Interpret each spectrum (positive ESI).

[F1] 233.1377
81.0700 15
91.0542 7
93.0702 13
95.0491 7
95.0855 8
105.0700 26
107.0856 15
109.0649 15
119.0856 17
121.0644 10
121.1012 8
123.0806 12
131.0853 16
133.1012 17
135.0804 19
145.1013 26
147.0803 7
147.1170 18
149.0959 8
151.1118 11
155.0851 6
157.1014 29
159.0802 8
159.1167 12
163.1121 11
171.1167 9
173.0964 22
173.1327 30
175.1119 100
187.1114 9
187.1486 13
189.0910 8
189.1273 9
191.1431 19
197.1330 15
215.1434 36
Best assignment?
Composition C11H21O5+; not identified further. This ion alone may not settle the call. It comes off at 184 s.

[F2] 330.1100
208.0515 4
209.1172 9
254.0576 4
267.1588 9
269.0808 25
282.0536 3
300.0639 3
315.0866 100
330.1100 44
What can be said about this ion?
Likely metal adduct ion. Confidence 0.59. It comes off at 186 s.

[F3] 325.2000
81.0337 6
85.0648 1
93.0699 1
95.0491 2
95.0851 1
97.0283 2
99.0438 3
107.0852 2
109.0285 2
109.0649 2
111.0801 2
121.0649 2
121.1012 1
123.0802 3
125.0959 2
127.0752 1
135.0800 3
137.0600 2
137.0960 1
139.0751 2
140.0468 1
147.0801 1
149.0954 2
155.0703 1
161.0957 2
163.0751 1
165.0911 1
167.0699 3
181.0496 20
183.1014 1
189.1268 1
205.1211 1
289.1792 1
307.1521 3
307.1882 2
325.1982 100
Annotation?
Tentative formulas, best first: C18H29O5+ (score 0.71, explains 87%). Under C18H29O5+: main product ions: 289.1792 C18H25O3+, 189.1268 C13H17O+, 183.1014 C10H15O3+, 181.0496 C9H9O4+, 167.0699 C9H11O3+, 165.0911 C10H13O2+, 163.0751 C10H11O2+, 161.0957 C11H13O+, 155.0703 C8H11O3+, 149.0954 C10H13O+, 147.0801 C10H11O+, 139.0751 C8H11O2+, 137.0960 C9H13O+, 137.0600 C8H9O2+, 135.0800 C9H11O+, 127.0752 C7H11O2+, 123.0802 C8H11O+, 121.1012 C9H13+, 121.0649 C8H9O+, 111.0801 C7H11O+, 109.0649 C7H9O+, 109.0285 C6H5O2+, 107.0852 C8H11+, 99.0438 C5H7O2+, 97.0283 C5H5O2+, 95.0851 C7H11+, 95.0491 C6H7O+, 93.0699 C7H9+, 85.0648 C5H9O+, 81.0337 C5H5O+. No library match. It comes off at 178 s.

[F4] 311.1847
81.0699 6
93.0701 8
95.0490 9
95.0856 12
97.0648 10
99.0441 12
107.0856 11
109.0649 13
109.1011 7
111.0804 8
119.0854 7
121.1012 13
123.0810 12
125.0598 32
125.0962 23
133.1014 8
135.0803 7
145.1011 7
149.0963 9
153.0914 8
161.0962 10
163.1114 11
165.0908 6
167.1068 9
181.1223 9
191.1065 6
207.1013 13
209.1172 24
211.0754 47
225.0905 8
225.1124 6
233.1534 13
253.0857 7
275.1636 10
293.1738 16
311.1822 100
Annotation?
Likely calcium adduct ion: CaC11H31N2O5+. Confidence 0.59. It comes off at 192 s.

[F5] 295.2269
81.0701 20 C6H9+
93.0700 37 C7H9+
95.0856 33 C7H11+
99.0441 98 C5H7O2+
105.0699 20 C8H9+
107.0856 36 C8H11+
109.0649 30 C7H9O+
109.1013 26 C8H13+
119.0856 20 C9H11+
121.1012 40 C9H13+
123.0804 24 C8H11O+
125.0961 24
127.1119 13 C8H15O+
131.0856 22 C10H11+
133.1012 75 C10H13+
135.0806 14 C9H11O+
141.0910 43 C8H13O2+
143.1069 12 C8H15O2+
145.1013 28 C11H13+
147.1167 14 C11H15+
149.1326 59 C11H17+
157.1013 16 C12H13+
159.1170 40 C12H15+
161.1326 20 C12H17+
163.0754 14
171.1170 13
173.1326 100
185.1323 15
191.1432 19 C13H19O+
199.1482 17 C15H19+
201.1638 76 C15H21+
237.0913 57
241.1956 17 C18H25+
259.2059 46 C18H27O+
277.2165 19 C18H29O2+
295.2250 16 precursor
Which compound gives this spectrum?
Likely formula C18H30O3 ([M+H]+, ion C18H31O3+). Confidence 0.89. It comes off at 195 s.

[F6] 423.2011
105.0697 3
107.0493 6 C7H7O+
131.0493 7 C9H7O+
133.0648 6 C9H9O+
137.0601 4
151.0752 4
161.0597 9 C10H9O2+
163.0755 13 C10H11O2+
167.0704 100 C9H11O3+
175.0757 4
181.0861 4 C10H13O3+
193.0861 17 C11H13O3+
405.1846 5
Best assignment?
[M+H]+ of C22H30O8; best candidate, uncertain: 5,5'-Dimethoxysecoisolariciresinol, COc1cc(CC(CO)C(CO)Cc2cc(OC)c(O)c(OC)c2)cc(OC)c1O. Confidence 0.56. It comes off at 182 s.
Candidates for C22H30O8 [M+H]+, with the chance of each: 5,5'-Dimethoxysecoisolariciresinol, COc1cc(CC(CO)C(CO)Cc2cc(OC)c(O)c(OC)c2)cc(OC)c1O 56%; COc1cc(CC(O)C(O)CC(O)CCc2cc(OC)c(O)c(OC)c2)ccc1O 4%; not listed 40%

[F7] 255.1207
79.0545 5 C6H7+
81.0335 6 C5H5O+
81.0702 9 C6H9+
83.0496 5 C5H7O+
93.0699 10 C7H9+
94.0114 5
95.0489 6 C6H7O+
95.0856 9 C7H11+
97.0649 6 C6H9O+
99.0440 5 C5H7O2+
99.0804 5 C6H11O+
105.0701 10 C8H9+
107.0853 7 C8H11+
111.0441 5 C6H7O2+
111.0809 6 C7H11O+
113.0599 12 C6H9O2+
119.0855 11 C9H11+
121.0648 5 C8H9O+
121.1013 8 C9H13+
125.0596 9 C7H9O2+
125.0964 7
131.0858 6 C10H11+
149.0959 8 C10H13O+
159.1154 8
177.0905 7 C11H13O2+
197.1330 6
219.1038 6
219.1379 7
237.1121 7
237.1476 6
255.1205 100 precursor
What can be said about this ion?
Tentative composition C11H20NaO5+. This ion alone may not settle the call. Confidence 0.65. It comes off at 194 s.

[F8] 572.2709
107.0492 4 C7H7O+
131.0492 5 C9H7O+
133.0649 3
151.0755 4
161.0598 8 C10H9O2+
163.0754 18 C10H11O2+
167.0703 100 C9H11O3+
177.0911 3
179.0703 4
181.0859 10 C10H13O3+
187.0754 4
193.0860 25 C11H13O3+
201.0909 3
233.1174 4 C14H17O3+
237.1124 3
323.1284 3
355.1543 9
387.1802 6
405.1910 13 C22H29O7+
Which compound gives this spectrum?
[M+NH4]+ of C27H38O12; a weak lead is Ssioriside, COc1cc(CC(CO)C(COC2OCC(O)C(O)C2O)Cc2cc(OC)c(O)c(OC)c2)cc(OC)c1O or something close to it. Likely class: Lignan glycosides. Confidence 0.69. It comes off at 181 s.
Candidates for C27H38O12 [M+NH4]+, with the chance of each: Ssioriside, COc1cc(CC(CO)C(COC2OCC(O)C(O)C2O)Cc2cc(OC)c(O)c(OC)c2)cc(OC)c1O 69%; not listed 31%

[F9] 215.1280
79.0545 4 C6H7+
81.0701 3 C6H9+
83.0493 1 C5H7O+
83.0857 10 C6H11+
93.0700 1 C7H9+
97.1013 26 C7H13+
99.0440 1 C5H7O2+
107.0856 6 C8H11+
109.1013 1 C8H13+
111.0805 1
125.0962 19
135.0804 2 C9H11O+
153.0911 1
171.1019 1 C9H15O3+
189.1123 3 C9H17O4+
197.1171 1 C11H17O3+
215.1280 100 precursor
Which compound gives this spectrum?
[M+H]+ of C11H18O4; best candidate, uncertain: Ethylene azelate, O=C1CCCCCCCC(=O)OCCO1. Confidence 0.52. It comes off at 193 s.
Candidates, with the chance of each: Ethylene azelate, O=C1CCCCCCCC(=O)OCCO1 as [M+H]+ 52%; 9-(2-hydroxyethoxy)-9-oxononanoic acid, O=C(O)CCCCCCCC(=O)OCCO as [M+H-H2O]+ (in silico) 5%; not listed 43%

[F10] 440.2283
107.0493 5 C7H7O+
131.0493 5 C9H7O+
133.0648 4
151.0754 3
161.0599 7 C10H9O2+
163.0755 16 C10H11O2+
167.0704 100 C9H11O3+
181.0861 6 C10H13O3+
187.0754 3
193.0861 22 C11H13O3+
233.1178 5 C14H17O3+
323.1268 3
355.1543 8 C21H23O5+
387.1791 5 C22H27O6+
405.1917 5 C22H29O7+
Annotation?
[M+NH4]+ of C22H30O8; best candidate, uncertain: 5,5'-Dimethoxysecoisolariciresinol, COc1cc(CC(CO)C(CO)Cc2cc(OC)c(O)c(OC)c2)cc(OC)c1O. Confidence 0.54. It comes off at 187 s.
Candidates for C22H30O8 [M+NH4]+, with the chance of each: 5,5'-Dimethoxysecoisolariciresinol, COc1cc(CC(CO)C(CO)Cc2cc(OC)c(O)c(OC)c2)cc(OC)c1O 54%; not listed 46%

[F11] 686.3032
85.0284 6 C4H5O2+
131.0493 8 C9H7O+
137.0598 26 C8H9O2+
149.0598 4
151.0755 24 C9H11O2+
161.0595 4
163.0753 48 C10H11O2+
175.0753 6 C11H11O2+
177.0911 100 C11H13O2+
189.0908 8 C12H13O2+
195.1020 7 C11H15O3+
219.1026 3
221.1169 15 C13H17O3+
227.1064 4 C15H15O2+
255.1012 6 C16H15O3+
285.1128 4
287.1279 15 C17H19O4+
311.1273 4 C19H19O4+
313.1447 11 C19H21O4+
331.1544 28 C19H23O5+
343.1540 7 C20H23O5+
Identity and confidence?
[M+NH4]+ of C32H44O15; a weak lead is COc1cc(C2Oc3c(OC)cc(CCCOC4OC(CO)C(O)C(O)C4O)cc3C2COC2OC(C)C(O)C(O)C2O)ccc1O or something close to it. Confidence 0.53. It comes off at 175 s.
Candidates for C32H44O15 [M+NH4]+, with the chance of each: COc1cc(C2Oc3c(OC)cc(CCCO)cc3C2COC2OC(COC3OC(C)C(O)C(O)C3O)C(O)C(O)C2O)ccc1O 18%; COc1cc(C2Oc3c(OC)cc(CCCOC4OC(CO)C(O)C(O)C4O)cc3C2COC2OC(C)C(O)C(O)C2O)ccc1O 14%; COc1cc(C2Oc3c(OC)cc(CCCO)cc3C2COC2OC(CO)C(O)C(O)C2O)ccc1OC1OC(C)C(O)C(O)C1O (in silico) 6%; not listed 62%

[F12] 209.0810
89.0386 5 C7H5+
91.0543 12 C7H7+
93.0700 14 C7H9+
95.0492 5 C6H7O+
97.0648 4
103.0543 28 C8H7+
107.0492 10 C7H7O+
107.0856 4
117.0336 13 C8H5O+
119.0493 6 C8H7O+
121.0649 37 C8H9O+
121.1011 3
123.0805 3
125.0598 9 C7H9O2+
131.0492 26 C9H7O+
134.0363 5
135.0441 4
145.0285 47 C9H5O2+
147.0441 9 C9H7O2+
148.0519 9
149.0598 57 C9H9O2+
149.0960 6
151.1118 7
153.0547 19 C8H9O3+
159.0440 4
163.0391 7 C9H7O3+
163.0755 16 C10H11O2+
164.0467 3
166.0626 8
176.0470 6
177.0547 100 C10H9O3+
181.0501 4
181.0859 14 C10H13O3+
191.0703 59 C11H11O3+
194.0575 6
209.0810 70 precursor
Best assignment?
[M+H]+ of C11H12O4; best candidate, uncertain: Sinapaldehyde, COc1cc(C=CC=O)cc(OC)c1O. Confidence 0.64. It comes off at 184 s.
Candidates for C11H12O4 [M+H]+, with the chance of each: Sinapaldehyde, COc1cc(C=CC=O)cc(OC)c1O 64%; 6,8-dimethoxy-2H-chromen-7-ol, COc1cc2c(c(OC)c1O)OCC=C2 5%; C=CCC1=CC(=O)C(OC)=C(OC)C1=O (in silico) 3%; not listed 28%

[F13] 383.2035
83.0495 3 C5H7O+
85.0649 4 C5H9O+
89.0600 6 C4H9O2+
93.0700 5 C7H9+
95.0492 8 C6H7O+
95.0856 4 C7H11+
97.0650 5 C6H9O+
99.0441 9 C5H7O2+
105.0698 3 C8H9+
107.0856 4 C8H11+
109.0649 7 C7H9O+
109.1011 3 C8H13+
111.0804 5 C7H11O+
123.0419 13 C5H8NaO2+
123.0799 5 C8H11O+
125.0959 5
127.0753 4 C7H11O2+
131.0855 3 C10H11+
133.0862 7 C6H13O3+
135.0808 5 C9H11O+
137.0965 4 C9H13O+
147.0808 3 C10H11O+
149.0962 5 C10H13O+
165.0903 4 C10H13O2+
173.0968 3 C12H13O+
181.0847 6
195.1008 4 C11H15O3+
265.1404 5 C13H22NaO4+
267.1203 4 C12H20NaO5+
309.1668 5 C15H26NaO5+
325.1639 3
347.1852 3
351.1784 3 C17H28NaO6+
365.1936 22 C18H30NaO6+
365.2325 6
383.2036 100 precursor
Best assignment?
Tentative composition C18H32NaO7+. This scan alone may not settle the call. Confidence 0.73. It comes off at 195 s.

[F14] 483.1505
151.0391 5 C8H7O3+
153.1274 12 C10H17O+
154.1315 6
181.0497 100 C9H9O4+
265.1040 6
325.0909 6 C15H17O8+
343.1046 6
446.9564 6
465.2439 10
What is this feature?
Likely formula C22H26O12 ([M+H]+, ion C22H27O12+). Likely class: Tannins. Confidence 0.98. It comes off at 174 s.
Candidates for C22H26O12 [M+H]+, with the chance of each: 4-Hydroxy-2-methoxyphenol 1-O-(6-O-syringoyl)glucoside, COc1cc(O)ccc1OC1OC(COC(=O)c2cc(OC)c(O)c(OC)c2)C(O)C(O)C1O 13%; COc1cc(OC2OC(COC(=O)c3cc(OC)c(O)c(OC)c3)C(O)C(O)C2O)ccc1O 11%; not listed 76%

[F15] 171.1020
79.0544 33 C6H7+
81.0701 23 C6H9+
83.0491 11 C5H7O+
83.0857 53 C6H11+
85.0650 8 C5H9O+
89.0711 7
91.0539 7 C7H7+
93.0701 14 C7H9+
95.0492 14 C6H7O+
97.1012 100 C7H13+
99.0442 9 C5H7O2+
100.1123 8
105.0700 9 C8H9+
107.0857 50 C8H11+
109.0648 10 C7H9O+
109.1011 6 C8H13+
111.0439 20 C6H7O2+
111.0805 22 C7H11O+
115.0542 10
125.0961 51
128.0622 8
129.0698 9
135.0805 11 C9H11O+
139.0387 21
141.0697 8
143.0857 53
153.0530 7
153.0908 26 C9H13O2+
156.0937 68
What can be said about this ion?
Likely formula C9H14O3 ([M+H]+, ion C9H15O3+). Confidence 0.76. It comes off at 188 s.

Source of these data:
Study organism: Homo sapiens
MS platform: Q Exactive
Study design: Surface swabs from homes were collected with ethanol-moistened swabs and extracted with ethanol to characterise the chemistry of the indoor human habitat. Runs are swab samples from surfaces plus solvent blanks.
Setting: house
Material: surface swab
Extract: ethanol
Study: Homechem LCMS data
Repository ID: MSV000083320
